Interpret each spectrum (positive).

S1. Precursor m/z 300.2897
strong (>30%): 300.2897 [precursor] 116.0706 [C5H10NO2+ loss of C13H28]
medium (5-30%): 285.2662
weak (<5%): 99.0679 254.2478 [C16H32NO+ loss of C2H6O] 132.1019 [C6H14NO2+ loss of C12H24] 70.0654 [C4H8N+] 88.0757 [C4H10NO+]
What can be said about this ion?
Tentative composition C18H38NO2+. Retention time: 359 s.

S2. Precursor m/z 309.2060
strong (>30%): 137.0597 [C8H9O2+ loss of C10H20O2] 277.1798 [C17H25O3+ loss of CH4O]
medium (5-30%): 111.0440 [C6H7O2+ loss of C12H22O2] 231.1745 [C16H23O+ loss of C2H6O3] 81.0701 [C6H9+] 249.1854 [C16H25O2+ loss of C2H4O2] 295.1896 [C17H27O4+ loss of CH2] 203.1800 [C15H23+ loss of C3H6O4] 161.0961 [C11H13O+ loss of C7H16O3] 95.0855 [C7H11+] 175.1118 [C12H15O+ loss of C6H14O3] 291.2102 135.1167 [C10H15+ loss of C8H14O4] 147.1168 [C11H15+ loss of C7H14O4] 121.1012 [C9H13+ loss of C9H16O4]
weak (<5%): 69.0703 263.2204 133.1011 107.0856 119.0854 67.0545 213.1639 125.0594 149.0959 93.0697 163.1116 109.0649 109.1011 165.0908 197.1327
Best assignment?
Ion C18H29O4+, likely [M+H]+ of C18H28O4; structure open. Retention time: 359 s.

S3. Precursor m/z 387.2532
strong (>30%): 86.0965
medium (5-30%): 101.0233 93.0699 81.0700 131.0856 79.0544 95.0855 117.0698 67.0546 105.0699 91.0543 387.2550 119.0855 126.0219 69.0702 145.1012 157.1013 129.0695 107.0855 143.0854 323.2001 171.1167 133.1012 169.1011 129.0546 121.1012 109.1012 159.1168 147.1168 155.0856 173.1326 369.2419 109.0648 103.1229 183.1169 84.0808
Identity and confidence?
Mass differences fit H2O to 369.2419. Fragments with one fitting formula: 173.1326 C13H17+, 171.1167 C13H15+, 169.1011 C13H13+, 159.1168 C12H15+, 157.1013 C12H13+, 155.0856 C12H11+, 147.1168 C11H15+, 145.1012 C11H13+, 143.0854 C11H11+, 133.1012 C10H13+, 131.0856 C10H11+, 129.0695 C10H9+, 129.0546 C6H9O3+, 121.1012 C9H13+, 119.0855 C9H11+, 117.0698 C9H9+, 109.1012 C8H13+, 109.0648 C7H9O+, 107.0855 C8H11+, 105.0699 C8H9+, 103.1229 C5H15N2+, 101.0233 C4H5O3+, 95.0855 C7H11+, 93.0699 C7H9+, 91.0543 C7H7+, 86.0965 C5H12N+, 84.0808 C5H10N+, 81.0700 C6H9+, 79.0544 C6H7+, 69.0702 C5H9+, 67.0546 C5H7+. Possible markers: 91.0543 (benzyl or tropylium), 86.0965 (leucine or isoleucine immonium). Retention time: 360 s.

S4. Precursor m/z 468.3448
strong (>30%): 104.1070 [C5H14NO+]
medium (5-30%): 184.0733 [C5H15NO4P+] 468.3450 [precursor] 86.0965 [C5H12N+] 124.9998 [C2H6O4P+]
weak (<5%): 60.0812
What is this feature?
Probably LPC O-15:0, C23H50NO6P, as [M+H]+. Retention time: 360 s.

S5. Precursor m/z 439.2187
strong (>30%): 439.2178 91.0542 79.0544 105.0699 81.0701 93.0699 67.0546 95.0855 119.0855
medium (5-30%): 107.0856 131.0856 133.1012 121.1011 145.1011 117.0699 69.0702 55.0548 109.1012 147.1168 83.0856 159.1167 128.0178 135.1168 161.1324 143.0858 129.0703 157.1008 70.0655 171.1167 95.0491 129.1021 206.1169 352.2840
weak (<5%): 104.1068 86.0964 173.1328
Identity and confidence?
Tentative formulas, best first: C20H31N4O7+ 0.40; C19H35O11+ 0.11. Fragments with one fitting formula: 173.1328 C13H17+, 171.1167 C13H15+, 161.1324 C12H17+, 159.1167 C12H15+, 157.1008 C12H13+, 147.1168 C11H15+, 145.1011 C11H13+, 143.0858 C11H11+, 135.1168 C10H15+, 133.1012 C10H13+, 131.0856 C10H11+, 129.1021 C6H13N2O+, 129.0703 C10H9+, 121.1011 C9H13+, 119.0855 C9H11+, 117.0699 C9H9+, 109.1012 C8H13+, 107.0856 C8H11+, 105.0699 C8H9+, 104.1068 C5H14NO+, 95.0855 C7H11+, 95.0491 C6H7O+, 93.0699 C7H9+, 91.0542 C7H7+, 86.0964 C5H12N+, 83.0856 C6H11+, 81.0701 C6H9+, 79.0544 C6H7+, 70.0655 C4H8N+, 69.0702 C5H9+, 67.0546 C5H7+. Possible markers: 91.0542 (benzyl or tropylium). Retention time: 361 s.

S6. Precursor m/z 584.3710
strong (>30%): 104.1070 [C5H14NO+]
medium (5-30%): 184.0733 [C5H15NO4P+] 86.0965 [C5H12N+] 124.9998 [C2H6O4P+]
weak (<5%): 584.3702 [precursor] 60.0813 [C3H10N+]
Identity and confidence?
Tentative composition C31H55NO7P+. Retention time: 361 s.

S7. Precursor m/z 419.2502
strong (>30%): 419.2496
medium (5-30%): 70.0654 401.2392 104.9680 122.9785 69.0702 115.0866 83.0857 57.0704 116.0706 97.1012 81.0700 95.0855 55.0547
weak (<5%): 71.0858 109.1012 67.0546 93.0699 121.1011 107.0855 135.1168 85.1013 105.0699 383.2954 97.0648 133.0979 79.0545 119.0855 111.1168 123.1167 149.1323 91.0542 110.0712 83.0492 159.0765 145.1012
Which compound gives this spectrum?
Mass differences fit H2O to 401.2392. Fragments with one fitting formula: 149.1323 C11H17+, 135.1168 C10H15+, 123.1167 C9H15+, 121.1011 C9H13+, 119.0855 C9H11+, 116.0706 C5H10NO2+, 115.0866 C5H11N2O+, 111.1168 C8H15+, 109.1012 C8H13+, 107.0855 C8H11+, 105.0699 C8H9+, 97.1012 C7H13+, 97.0648 C6H9O+, 95.0855 C7H11+, 93.0699 C7H9+, 91.0542 C7H7+, 85.1013 C6H13+, 83.0857 C6H11+, 81.0700 C6H9+, 79.0545 C6H7+, 71.0858 C5H11+, 70.0654 C4H8N+, 69.0702 C5H9+, 67.0546 C5H7+, 57.0704 C4H9+, 55.0547 C4H7+. Possible markers: 70.0654 (proline immonium). Retention time: 362 s.

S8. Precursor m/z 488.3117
strong (>30%): 184.0734 147.0764 130.0500 [C5H8NO3+]
medium (5-30%): 84.0445 [C4H6NO+] 86.0965 [C5H12N+] 101.0710 170.0451 105.0701 [C8H9+] 187.0722 137.0460
weak (<5%): 124.9998 91.0542 [C7H7+] 102.0548 [C4H8NO2+] 95.0854 [C7H11+] 314.2473 [C21H32NO+ loss of C2H16NaO5P] 67.0546 [C5H7+] 93.0700 444.3593 81.0701 204.0984 79.0544 104.1070 119.0855 342.2411
What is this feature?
Tentative composition C23H48NNaO6P+. This spectrum alone may not be enough to confirm it. Retention time: 362 s.

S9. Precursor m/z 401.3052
strong (>30%): 383.2943 [C26H39O2+ loss of H2O]
medium (5-30%): 337.2526 [C24H33O+ loss of C2H8O2] 199.1481 [C15H19+] 213.1639 [C16H21+ loss of C10H20O3] 159.1169 [C12H15+] 227.1435 [C16H19O+ loss of C10H22O2] 319.2419 [C24H31+ loss of C2H10O3] 101.0597 [C5H9O2+] 209.1326 [C16H17+ loss of C10H24O3] 95.0855 [C7H11+] 145.1012 [C11H13+] 227.1788 [C17H23+ loss of C9H18O3] 211.1483 [C16H19+ loss of C10H22O3] 81.0701 [C6H9+] 107.0855 [C8H11+] 401.3042 [precursor] 133.1011 [C10H13+] 185.1325 [C14H17+] 105.0699 [C8H9+] 147.1168 [C11H15+] 119.0855 [C9H11+] 157.1012 [C12H13+] 129.0910 [C7H13O2+] 109.1013 [C8H13+] 93.0700 [C7H9+] 241.1951 [C18H25+ loss of C8H16O3] 121.1011 [C9H13+] 131.0855 [C10H11+] 183.1170 [C14H15+] 171.1169 [C13H15+] 173.1326 [C13H17+] 161.1324 [C12H17+] 229.1586 [C16H21O+ loss of C10H20O2] 135.1167 [C10H15+] 187.1480 [C14H19+] 169.1010 [C13H13+]
Annotation?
[M+H-2H2O]+ of C26H44O5; probably CCOC(=O)CCC(C)C1CCC2C3C(O)CC4CC(O)CCC4(C)C3CC(O)C12C or a near isomer. Retention time: 363 s.
Structure candidates for C26H44O5 [M+H-2H2O]+, most likely first: CCOC(=O)CCC(C)C1CCC2C3C(O)CC4CC(O)CCC4(C)C3CC(O)C12C: 0.45; Dihomocholic acid, CC(CCCCC(=O)O)C1CCC2C3C(O)CC4CC(O)CCC4(C)C3CC(O)C12C: 0.03; not listed: 0.52

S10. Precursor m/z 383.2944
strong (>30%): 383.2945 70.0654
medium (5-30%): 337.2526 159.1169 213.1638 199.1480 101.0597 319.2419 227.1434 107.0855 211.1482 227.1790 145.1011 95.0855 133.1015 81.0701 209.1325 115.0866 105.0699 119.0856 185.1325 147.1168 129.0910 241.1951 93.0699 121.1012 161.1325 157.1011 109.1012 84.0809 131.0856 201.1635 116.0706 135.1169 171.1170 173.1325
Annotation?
Mass differences fit C2H6O to 337.2526. Fragments with one fitting formula: 173.1325 C13H17+, 171.1170 C13H15+, 161.1325 C12H17+, 159.1169 C12H15+, 157.1011 C12H13+, 147.1168 C11H15+, 145.1011 C11H13+, 135.1169 C10H15+, 133.1015 C10H13+, 131.0856 C10H11+, 129.0910 C7H13O2+, 121.1012 C9H13+, 119.0856 C9H11+, 116.0706 C5H10NO2+, 115.0866 C5H11N2O+, 109.1012 C8H13+, 107.0855 C8H11+, 105.0699 C8H9+, 101.0597 C5H9O2+, 95.0855 C7H11+, 93.0699 C7H9+, 84.0809 C5H10N+, 81.0701 C6H9+, 70.0654 C4H8N+. Possible markers: 84.0809 (lysine or pipecolate immonium), 70.0654 (proline immonium). Retention time: 363 s.

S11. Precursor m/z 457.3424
strong (>30%): 84.0809 [C5H10N+] 129.1022 [C6H13N2O+] 130.0862 [C6H12NO2+]
medium (5-30%): 457.3424 [precursor] 147.1127 [C6H15N2O2+] 93.0698 [C7H9+] 91.0542 [C7H7+] 67.0546 [C5H7+]
weak (<5%): 79.0544 [C6H7+] 105.0700 [C8H9+] 81.0700 [C6H9+] 119.0855 [C9H11+] 131.0854 [C10H11+] 128.0705 [C6H10NO2+] 95.0855 148.0037
What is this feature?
Tentatively the lipid FA 22:6 amide of lysine (C28H44N2O3, [M+H]+). Retention time: 363 s.

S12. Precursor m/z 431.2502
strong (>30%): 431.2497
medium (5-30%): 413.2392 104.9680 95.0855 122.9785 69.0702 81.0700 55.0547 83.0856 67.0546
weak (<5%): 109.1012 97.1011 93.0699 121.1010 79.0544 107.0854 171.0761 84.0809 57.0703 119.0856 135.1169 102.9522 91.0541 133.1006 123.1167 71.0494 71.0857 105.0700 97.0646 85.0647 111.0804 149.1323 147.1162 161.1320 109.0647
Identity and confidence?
Mass differences fit H2O to 413.2392. Fragments with one fitting formula: 171.0761 C7H11N2O3+, 135.1169 C10H15+, 123.1167 C9H15+, 121.1010 C9H13+, 119.0856 C9H11+, 109.1012 C8H13+, 107.0854 C8H11+, 97.1011 C7H13+, 95.0855 C7H11+, 93.0699 C7H9+, 91.0541 C7H7+, 84.0809 C5H10N+, 83.0856 C6H11+, 81.0700 C6H9+, 79.0544 C6H7+, 71.0494 C4H7O+, 69.0702 C5H9+, 67.0546 C5H7+, 57.0703 C4H9+, 55.0547 C4H7+. Retention time: 363 s.

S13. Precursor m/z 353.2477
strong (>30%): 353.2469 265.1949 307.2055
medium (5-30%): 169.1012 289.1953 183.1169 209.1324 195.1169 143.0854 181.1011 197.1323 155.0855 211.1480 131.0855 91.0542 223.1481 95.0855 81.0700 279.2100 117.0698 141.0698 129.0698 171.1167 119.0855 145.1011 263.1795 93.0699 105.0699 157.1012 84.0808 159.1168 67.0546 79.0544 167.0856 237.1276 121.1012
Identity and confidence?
Mass differences fit C2H6O to 307.2055. Fragments with one fitting formula: 171.1167 C13H15+, 169.1012 C13H13+, 159.1168 C12H15+, 157.1012 C12H13+, 155.0855 C12H11+, 145.1011 C11H13+, 143.0854 C11H11+, 141.0698 C11H9+, 131.0855 C10H11+, 129.0698 C10H9+, 121.1012 C9H13+, 119.0855 C9H11+, 117.0698 C9H9+, 105.0699 C8H9+, 95.0855 C7H11+, 93.0699 C7H9+, 91.0542 C7H7+, 84.0808 C5H10N+, 81.0700 C6H9+, 79.0544 C6H7+, 67.0546 C5H7+. Possible markers: 91.0542 (benzyl or tropylium), 84.0808 (lysine or pipecolate immonium). Retention time: 364 s.

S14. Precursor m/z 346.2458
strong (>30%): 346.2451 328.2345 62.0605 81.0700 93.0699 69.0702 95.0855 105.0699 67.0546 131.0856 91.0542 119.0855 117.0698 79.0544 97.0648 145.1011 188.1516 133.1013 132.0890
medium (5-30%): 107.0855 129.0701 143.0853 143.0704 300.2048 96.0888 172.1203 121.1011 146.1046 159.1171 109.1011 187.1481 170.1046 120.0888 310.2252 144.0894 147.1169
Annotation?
Composition C22H33O3+; not identified further. What was isolated is the M+1 isotope of that ion. Retention time: 366 s.

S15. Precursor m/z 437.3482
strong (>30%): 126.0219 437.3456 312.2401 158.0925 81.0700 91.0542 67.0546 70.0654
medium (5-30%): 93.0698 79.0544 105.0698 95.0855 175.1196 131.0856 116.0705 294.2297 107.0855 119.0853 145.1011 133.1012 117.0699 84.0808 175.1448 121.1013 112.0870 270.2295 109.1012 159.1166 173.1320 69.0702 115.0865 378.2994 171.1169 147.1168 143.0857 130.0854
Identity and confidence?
Fragments with one fitting formula: 173.1320 C13H17+, 171.1169 C13H15+, 159.1166 C12H15+, 158.0925 C6H12N3O2+, 147.1168 C11H15+, 145.1011 C11H13+, 143.0857 C11H11+, 133.1012 C10H13+, 131.0856 C10H11+, 121.1013 C9H13+, 119.0853 C9H11+, 117.0699 C9H9+, 116.0705 C5H10NO2+, 115.0865 C5H11N2O+, 112.0870 C5H10N3+, 109.1012 C8H13+, 107.0855 C8H11+, 105.0698 C8H9+, 95.0855 C7H11+, 93.0698 C7H9+, 91.0542 C7H7+, 84.0808 C5H10N+, 81.0700 C6H9+, 79.0544 C6H7+, 70.0654 C4H8N+, 69.0702 C5H9+, 67.0546 C5H7+. Possible markers: 91.0542 (benzyl or tropylium), 70.0654 (proline immonium). Retention time: 367 s.

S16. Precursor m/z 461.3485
strong (>30%): 461.3482 [precursor] 70.0654 [C4H8N+]
medium (5-30%): 175.1189 [C6H15N4O2+] 158.0923 [C6H12N3O2+] 116.0705 [C5H10NO2+] 112.0868 [C5H10N3+] 115.0865 [C5H11N2O+] 60.0561 91.0542 [C7H7+] 105.0698 [C8H9+] 93.0698 [C7H9+] 81.0700 [C6H9+] 95.0855 [C7H11+] 119.0854 [C9H11+] 67.0545 [C5H7+] 72.0810 [C4H10N+]
weak (<5%): 130.0974 [C5H12N3O+] 133.1013 [C10H13+] 79.0545 [C6H7+] 402.3002 [C25H40NO3+ loss of CH5N3] 114.1025 [C5H12N3+] 444.3217 [C26H42N3O3+ loss of NH3] 121.1013 [C9H13+] 113.0708 [C5H9N2O+] 107.0856 [C8H11+] 147.1167 [C11H15+] 131.0857 [C10H11+] 203.1797 [C15H23+] 109.1013 [C8H13+] 69.0702 [C5H9+] 145.1009 [C11H13+] 97.0759 [C5H9N2+] 171.1168 [C13H15+] 157.1101 55.0547 [C4H7+] 117.0698 [C9H9+]
Which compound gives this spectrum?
Probably FA 20:4 amide of arginine, C26H44N4O3, as [M+H]+. Retention time: 368 s.

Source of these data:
Source given for the study: environmental samples
Acquired on: Q Exactive
Study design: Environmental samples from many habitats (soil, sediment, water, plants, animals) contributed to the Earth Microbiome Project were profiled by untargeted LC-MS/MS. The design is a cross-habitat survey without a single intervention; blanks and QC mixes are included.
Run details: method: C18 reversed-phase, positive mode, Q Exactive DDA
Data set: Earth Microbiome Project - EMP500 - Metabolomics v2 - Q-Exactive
